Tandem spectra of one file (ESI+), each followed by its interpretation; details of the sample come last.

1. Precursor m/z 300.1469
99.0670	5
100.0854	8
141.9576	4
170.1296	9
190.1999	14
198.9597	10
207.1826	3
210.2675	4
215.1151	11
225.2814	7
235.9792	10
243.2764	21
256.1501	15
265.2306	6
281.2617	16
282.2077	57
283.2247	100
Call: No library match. No confident formula. Low-mass fragments fit 170.1296 C8H16N3O+, 99.0670 C3H7N4+. Retention time: 1.8 min.

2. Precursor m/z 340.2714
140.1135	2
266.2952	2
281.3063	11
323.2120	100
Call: Ion formula C16H38NO6+; adduct and structure open. This scan alone may not settle the call. Some main peaks are unassigned, so the spectrum may be mixed. Retention time: 3.8 min.

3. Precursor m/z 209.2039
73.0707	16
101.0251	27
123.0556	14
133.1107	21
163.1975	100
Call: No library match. No confident formula. Neutral losses: CH2O2 to 163.1975. Retention time: 3.9 min.

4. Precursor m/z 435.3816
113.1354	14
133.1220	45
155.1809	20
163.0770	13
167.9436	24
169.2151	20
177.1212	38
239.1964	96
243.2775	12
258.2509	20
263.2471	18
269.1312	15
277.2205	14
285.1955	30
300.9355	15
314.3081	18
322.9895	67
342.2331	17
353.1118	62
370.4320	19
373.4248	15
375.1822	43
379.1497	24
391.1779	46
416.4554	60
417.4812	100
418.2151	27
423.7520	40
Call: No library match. No confident formula. Retention time: 8.6 min.

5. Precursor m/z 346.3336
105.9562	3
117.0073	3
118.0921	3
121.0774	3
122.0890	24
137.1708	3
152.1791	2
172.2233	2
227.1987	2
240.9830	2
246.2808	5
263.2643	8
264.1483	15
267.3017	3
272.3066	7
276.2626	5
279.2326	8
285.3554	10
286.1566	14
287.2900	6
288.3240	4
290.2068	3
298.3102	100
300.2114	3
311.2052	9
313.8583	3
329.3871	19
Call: Tentative composition C20H44NO3+. Retention time: 9.0 min.

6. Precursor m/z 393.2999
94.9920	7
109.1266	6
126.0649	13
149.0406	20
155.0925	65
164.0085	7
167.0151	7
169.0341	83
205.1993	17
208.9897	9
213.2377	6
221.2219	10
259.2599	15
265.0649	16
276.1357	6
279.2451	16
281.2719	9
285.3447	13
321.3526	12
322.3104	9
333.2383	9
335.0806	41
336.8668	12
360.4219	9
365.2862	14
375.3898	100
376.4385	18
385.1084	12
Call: Tentative composition C22H42NaO4+. Another ion of the same compound would help confirm this. Some main peaks are unassigned, so the spectrum may be mixed. Retention time: 11.3 min.

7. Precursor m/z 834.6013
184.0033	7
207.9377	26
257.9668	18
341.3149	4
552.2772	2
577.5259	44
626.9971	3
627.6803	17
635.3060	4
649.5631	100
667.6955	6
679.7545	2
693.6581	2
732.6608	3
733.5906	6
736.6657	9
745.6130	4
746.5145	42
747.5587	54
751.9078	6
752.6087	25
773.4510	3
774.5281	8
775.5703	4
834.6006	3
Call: Tentative composition C48H85NO8P+. This scan alone may not settle the call. Retention time: 17.6 min.

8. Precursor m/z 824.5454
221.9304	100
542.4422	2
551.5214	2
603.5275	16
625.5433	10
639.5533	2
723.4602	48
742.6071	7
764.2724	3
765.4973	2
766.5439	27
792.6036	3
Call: Ion formula C43H80NNaO10P+; adduct and structure open. This scan alone may not settle the call. Retention time: 17.8 min.

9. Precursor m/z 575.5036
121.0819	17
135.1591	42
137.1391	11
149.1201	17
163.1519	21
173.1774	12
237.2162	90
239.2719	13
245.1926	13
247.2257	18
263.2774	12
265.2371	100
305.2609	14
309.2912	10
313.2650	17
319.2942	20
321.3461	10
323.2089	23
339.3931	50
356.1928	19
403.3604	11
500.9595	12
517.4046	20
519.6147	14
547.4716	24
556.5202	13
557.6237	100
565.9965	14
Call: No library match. No confident formula. Neutral losses: C2H4 to 547.4716. Low-mass fragments fit 173.1774 C8H21N4+. Retention time: 24.3 min.

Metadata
Organism: Homo sapiens
Acquired on: LTQ Orbitrap Velos
Sample metadata: material: cells; treatment: viral protein M plasmid; time: 48 h; strain: HEK293T
Title: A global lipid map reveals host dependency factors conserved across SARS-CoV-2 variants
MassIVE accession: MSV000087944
